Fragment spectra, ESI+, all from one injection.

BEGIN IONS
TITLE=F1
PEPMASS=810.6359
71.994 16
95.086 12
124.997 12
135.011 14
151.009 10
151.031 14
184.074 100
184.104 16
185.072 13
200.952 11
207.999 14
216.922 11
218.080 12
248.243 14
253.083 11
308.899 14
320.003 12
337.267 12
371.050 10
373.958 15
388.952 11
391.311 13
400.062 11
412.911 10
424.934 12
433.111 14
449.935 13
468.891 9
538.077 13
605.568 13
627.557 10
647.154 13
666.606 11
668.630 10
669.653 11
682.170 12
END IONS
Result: Ion formula probably C47H89NO7P+. tR 7.4 min.

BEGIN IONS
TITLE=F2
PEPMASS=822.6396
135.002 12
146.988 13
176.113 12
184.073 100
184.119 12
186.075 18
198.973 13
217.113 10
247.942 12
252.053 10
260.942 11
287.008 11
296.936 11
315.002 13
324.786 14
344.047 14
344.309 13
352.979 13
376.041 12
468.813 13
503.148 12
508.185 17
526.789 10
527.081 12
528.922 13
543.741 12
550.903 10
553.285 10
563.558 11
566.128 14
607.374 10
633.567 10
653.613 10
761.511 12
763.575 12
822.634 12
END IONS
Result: Ion formula probably C46H90NNaO7P+. Another ion of the same compound would help confirm this. tR 7.6 min.

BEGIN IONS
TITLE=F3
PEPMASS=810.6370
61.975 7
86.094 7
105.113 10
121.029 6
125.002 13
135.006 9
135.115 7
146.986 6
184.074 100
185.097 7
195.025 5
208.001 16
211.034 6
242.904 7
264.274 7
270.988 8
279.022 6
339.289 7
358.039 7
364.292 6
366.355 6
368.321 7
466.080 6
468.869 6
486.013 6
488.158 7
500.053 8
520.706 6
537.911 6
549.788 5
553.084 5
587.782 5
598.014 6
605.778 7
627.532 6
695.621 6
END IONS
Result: Ion formula probably C47H89NO7P+. tR 7.9 min.
Peak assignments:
- 121.029 C7H5O2+
- 208.001 C5H7NO6P+
- 339.289 C21H39O3+
- 627.532 C41H71O4+

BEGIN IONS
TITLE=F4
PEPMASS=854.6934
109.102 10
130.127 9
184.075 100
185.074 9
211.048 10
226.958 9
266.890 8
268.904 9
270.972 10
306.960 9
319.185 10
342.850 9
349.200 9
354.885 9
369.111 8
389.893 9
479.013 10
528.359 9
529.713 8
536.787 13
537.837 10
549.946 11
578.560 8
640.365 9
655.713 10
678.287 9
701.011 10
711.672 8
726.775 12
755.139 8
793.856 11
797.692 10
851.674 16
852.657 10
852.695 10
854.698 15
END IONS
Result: Ion formula probably C50H97NO7P+. A better scan would help confirm this. tR 8.5 min.

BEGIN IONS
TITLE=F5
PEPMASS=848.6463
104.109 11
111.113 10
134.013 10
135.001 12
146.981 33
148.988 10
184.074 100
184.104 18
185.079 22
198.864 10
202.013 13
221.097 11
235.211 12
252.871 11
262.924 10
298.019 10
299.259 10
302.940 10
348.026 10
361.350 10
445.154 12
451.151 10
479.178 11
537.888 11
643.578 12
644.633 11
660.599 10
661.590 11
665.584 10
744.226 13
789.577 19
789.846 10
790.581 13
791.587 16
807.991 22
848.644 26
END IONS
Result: Ion formula probably C50H91NO7P+. A better scan would help confirm this. tR 8.7 min.

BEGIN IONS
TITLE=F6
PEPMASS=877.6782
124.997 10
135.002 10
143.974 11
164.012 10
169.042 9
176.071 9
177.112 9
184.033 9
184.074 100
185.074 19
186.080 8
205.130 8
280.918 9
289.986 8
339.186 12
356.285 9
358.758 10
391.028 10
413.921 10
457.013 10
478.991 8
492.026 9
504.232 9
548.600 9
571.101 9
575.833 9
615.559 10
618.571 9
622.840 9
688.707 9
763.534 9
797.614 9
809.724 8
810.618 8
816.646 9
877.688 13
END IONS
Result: A weak lead: SM 46:6;O3, C51H93N2O7P, [M+H]+. Estimated probability 0.64. tR 8.7 min.
Peak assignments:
- 124.997 C4HN2O3+
- 164.012 C4H7NO4P+
- 176.071 C10H10NO2+
- 763.534 C43H76N2O7P+
- 797.614 C45H86N2O7P+
- 810.618 C50H85NO5P+
- 877.688 C51H94N2O7P+ (precursor)

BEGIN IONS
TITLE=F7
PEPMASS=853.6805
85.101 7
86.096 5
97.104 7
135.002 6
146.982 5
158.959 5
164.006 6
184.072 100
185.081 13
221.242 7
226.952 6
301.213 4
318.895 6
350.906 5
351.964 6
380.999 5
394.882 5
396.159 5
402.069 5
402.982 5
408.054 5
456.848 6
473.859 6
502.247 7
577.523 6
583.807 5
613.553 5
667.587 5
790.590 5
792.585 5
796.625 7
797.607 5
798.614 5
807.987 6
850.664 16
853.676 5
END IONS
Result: Ion formula probably C49H94N2O7P+. tR 9.0 min.
Peak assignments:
- 85.101 C6H13+
- 86.096 C5H12N+
- 158.959 C3N2O4P+
- 301.213 C15H29N2O4+
- 796.625 C46H87NO7P+
- 853.676 C49H94N2O7P+ (precursor)

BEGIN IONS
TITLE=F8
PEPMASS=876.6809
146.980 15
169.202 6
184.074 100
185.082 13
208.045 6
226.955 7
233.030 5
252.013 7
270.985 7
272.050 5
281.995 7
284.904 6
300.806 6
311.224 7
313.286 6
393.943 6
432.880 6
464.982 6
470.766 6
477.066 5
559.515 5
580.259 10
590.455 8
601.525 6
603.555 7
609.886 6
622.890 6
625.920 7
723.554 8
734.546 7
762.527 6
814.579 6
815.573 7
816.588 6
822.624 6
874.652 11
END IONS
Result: Probably PC O-44:6, C52H94NO7P, as [M+H]+. Estimated probability 0.74. tR 9.0 min.
Peak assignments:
- 590.455 C32H65NO6P+
- 734.546 C43H77NO6P+

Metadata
Acquired on: maXis
Study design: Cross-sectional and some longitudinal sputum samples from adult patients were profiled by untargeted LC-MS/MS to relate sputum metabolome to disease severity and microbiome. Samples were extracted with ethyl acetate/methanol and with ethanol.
Run type: blank
Method: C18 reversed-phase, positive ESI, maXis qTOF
Dataset: Cross Sectional CF Sputum Samples
Tags: cystic fibrosis, sputum
